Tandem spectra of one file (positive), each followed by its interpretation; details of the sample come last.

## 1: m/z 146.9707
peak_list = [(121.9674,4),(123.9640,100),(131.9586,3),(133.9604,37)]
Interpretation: Likely inorganic or metal-containing ion. Retention time: 7.8 min.

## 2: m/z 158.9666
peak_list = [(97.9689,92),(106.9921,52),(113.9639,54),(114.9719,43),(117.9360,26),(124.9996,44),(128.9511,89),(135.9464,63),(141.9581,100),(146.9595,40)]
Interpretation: Likely inorganic or metal-containing ion. Retention time: 0.7 min.

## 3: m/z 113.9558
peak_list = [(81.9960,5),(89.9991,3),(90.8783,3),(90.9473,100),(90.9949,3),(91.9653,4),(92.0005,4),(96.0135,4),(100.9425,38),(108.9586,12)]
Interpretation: Likely inorganic or metal-containing ion. Retention time: 5.4 min.

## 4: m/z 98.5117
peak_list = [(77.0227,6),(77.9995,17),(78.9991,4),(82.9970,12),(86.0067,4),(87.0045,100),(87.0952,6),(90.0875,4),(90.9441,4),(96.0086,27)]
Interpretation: No annotation. Retention time: 3.5 min.

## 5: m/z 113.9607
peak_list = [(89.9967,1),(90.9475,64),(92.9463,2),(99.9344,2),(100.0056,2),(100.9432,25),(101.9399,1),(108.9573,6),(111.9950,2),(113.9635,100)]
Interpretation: Likely inorganic or metal-containing ion. Retention time: 3.3 min.

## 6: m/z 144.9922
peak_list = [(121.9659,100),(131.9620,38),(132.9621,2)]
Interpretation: Likely inorganic or metal-containing ion. Retention time: 7.3 min.

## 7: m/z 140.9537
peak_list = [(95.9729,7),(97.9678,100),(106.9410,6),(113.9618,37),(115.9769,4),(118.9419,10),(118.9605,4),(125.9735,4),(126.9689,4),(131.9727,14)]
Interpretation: Likely inorganic or metal-containing ion. Retention time: 1.4 min.

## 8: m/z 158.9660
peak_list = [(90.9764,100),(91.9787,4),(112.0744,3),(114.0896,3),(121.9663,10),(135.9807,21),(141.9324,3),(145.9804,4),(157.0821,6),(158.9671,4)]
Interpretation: Likely inorganic or metal-containing ion. Retention time: 9.7 min.

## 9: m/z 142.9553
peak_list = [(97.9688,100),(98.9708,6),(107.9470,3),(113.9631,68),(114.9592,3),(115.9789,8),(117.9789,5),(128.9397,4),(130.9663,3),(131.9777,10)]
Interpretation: Likely inorganic or metal-containing ion. Retention time: 1.7 min.

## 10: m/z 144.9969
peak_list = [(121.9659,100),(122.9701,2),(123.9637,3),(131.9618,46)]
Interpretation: Likely inorganic or metal-containing ion. Retention time: 7.1 min.

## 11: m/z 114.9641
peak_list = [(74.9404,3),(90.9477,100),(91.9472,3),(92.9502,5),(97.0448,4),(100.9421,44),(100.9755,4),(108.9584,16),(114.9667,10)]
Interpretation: Likely inorganic or metal-containing ion. Retention time: 3.7 min.

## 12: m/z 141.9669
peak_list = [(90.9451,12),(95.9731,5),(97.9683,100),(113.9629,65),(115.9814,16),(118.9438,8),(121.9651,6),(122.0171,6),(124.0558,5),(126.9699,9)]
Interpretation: Likely inorganic or metal-containing ion. Retention time: 4.8 min.

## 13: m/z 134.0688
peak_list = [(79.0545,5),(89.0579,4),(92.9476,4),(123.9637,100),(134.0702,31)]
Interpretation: Best ion formula, uncertain: C5H9N3Na+. Some main peaks are unassigned, so the spectrum may be mixed. Retention time: 8.6 min.

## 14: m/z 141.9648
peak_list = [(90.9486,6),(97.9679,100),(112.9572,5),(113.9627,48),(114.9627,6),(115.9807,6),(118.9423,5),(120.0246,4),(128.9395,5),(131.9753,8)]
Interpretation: Likely inorganic or metal-containing ion. Retention time: 3.4 min.

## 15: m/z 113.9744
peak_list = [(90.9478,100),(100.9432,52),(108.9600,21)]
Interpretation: Likely inorganic or metal-containing ion. Retention time: 6.4 min.

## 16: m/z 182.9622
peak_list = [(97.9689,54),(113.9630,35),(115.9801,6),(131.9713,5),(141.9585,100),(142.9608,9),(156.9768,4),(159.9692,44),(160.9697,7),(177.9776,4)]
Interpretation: Likely inorganic or metal-containing ion. Retention time: 5.2 min.

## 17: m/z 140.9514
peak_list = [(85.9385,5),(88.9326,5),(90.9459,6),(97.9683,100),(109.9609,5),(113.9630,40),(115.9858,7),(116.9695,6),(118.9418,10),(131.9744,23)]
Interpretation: Likely inorganic or metal-containing ion. Retention time: 3.8 min.

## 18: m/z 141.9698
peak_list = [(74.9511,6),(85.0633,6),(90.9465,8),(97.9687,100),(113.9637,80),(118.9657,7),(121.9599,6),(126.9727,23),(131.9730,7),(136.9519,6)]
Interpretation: Likely inorganic or metal-containing ion. Retention time: 4.9 min.

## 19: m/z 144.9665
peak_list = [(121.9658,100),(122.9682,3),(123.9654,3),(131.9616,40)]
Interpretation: Likely inorganic or metal-containing ion. Retention time: 7.5 min.

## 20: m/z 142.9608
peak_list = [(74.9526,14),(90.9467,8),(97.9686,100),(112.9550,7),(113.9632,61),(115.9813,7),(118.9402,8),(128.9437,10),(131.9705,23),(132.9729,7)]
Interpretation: Likely inorganic or metal-containing ion. Retention time: 1.9 min.

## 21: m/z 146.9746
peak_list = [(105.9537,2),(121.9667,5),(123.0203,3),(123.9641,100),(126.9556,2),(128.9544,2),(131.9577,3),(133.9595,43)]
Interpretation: Likely inorganic or metal-containing ion. Retention time: 5.5 min.

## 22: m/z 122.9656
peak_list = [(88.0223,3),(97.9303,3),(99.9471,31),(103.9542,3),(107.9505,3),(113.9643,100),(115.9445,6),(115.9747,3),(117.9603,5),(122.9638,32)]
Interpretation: Likely inorganic or metal-containing ion. Retention time: 5.9 min.

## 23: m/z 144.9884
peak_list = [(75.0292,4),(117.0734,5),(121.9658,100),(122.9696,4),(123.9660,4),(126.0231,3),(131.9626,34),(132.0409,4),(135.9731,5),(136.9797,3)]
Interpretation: Likely inorganic or metal-containing ion. Retention time: 3.8 min.

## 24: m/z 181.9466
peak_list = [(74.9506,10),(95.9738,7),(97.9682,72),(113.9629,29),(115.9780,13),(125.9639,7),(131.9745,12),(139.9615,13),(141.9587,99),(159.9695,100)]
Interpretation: Likely inorganic or metal-containing ion. Retention time: 2.5 min.

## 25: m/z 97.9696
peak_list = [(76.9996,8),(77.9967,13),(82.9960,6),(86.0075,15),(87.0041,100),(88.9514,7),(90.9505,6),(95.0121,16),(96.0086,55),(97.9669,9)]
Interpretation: Unknown. Retention time: 4.5 min.

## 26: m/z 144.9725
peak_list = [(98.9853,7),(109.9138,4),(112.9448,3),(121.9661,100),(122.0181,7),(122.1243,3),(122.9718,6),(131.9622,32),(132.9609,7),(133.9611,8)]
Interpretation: Likely inorganic or metal-containing ion. Retention time: 3.4 min.

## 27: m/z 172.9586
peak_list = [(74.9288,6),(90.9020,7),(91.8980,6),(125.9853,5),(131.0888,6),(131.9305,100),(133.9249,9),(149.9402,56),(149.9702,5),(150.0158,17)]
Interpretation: Likely inorganic or metal-containing ion. Retention time: 4.4 min.

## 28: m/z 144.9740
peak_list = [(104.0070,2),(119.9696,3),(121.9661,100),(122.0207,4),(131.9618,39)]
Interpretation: Likely inorganic or metal-containing ion. Retention time: 4.0 min.

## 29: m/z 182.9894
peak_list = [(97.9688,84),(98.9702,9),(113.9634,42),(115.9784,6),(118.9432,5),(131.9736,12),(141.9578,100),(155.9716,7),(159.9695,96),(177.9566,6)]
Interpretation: Likely inorganic or metal-containing ion. Retention time: 3.8 min.

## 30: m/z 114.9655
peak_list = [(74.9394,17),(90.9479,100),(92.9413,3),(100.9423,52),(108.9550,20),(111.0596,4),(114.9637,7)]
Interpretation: Likely inorganic or metal-containing ion. Retention time: 4.5 min.

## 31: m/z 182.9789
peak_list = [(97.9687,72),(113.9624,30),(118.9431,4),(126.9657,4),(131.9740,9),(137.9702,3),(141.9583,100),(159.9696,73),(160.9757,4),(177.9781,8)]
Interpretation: Likely inorganic or metal-containing ion. Retention time: 3.1 min.

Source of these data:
Acquired on: maXis
Study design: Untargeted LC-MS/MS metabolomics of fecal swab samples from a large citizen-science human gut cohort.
Run type: blank
Title: AmericanGut3K dataset
Tags: Fecal
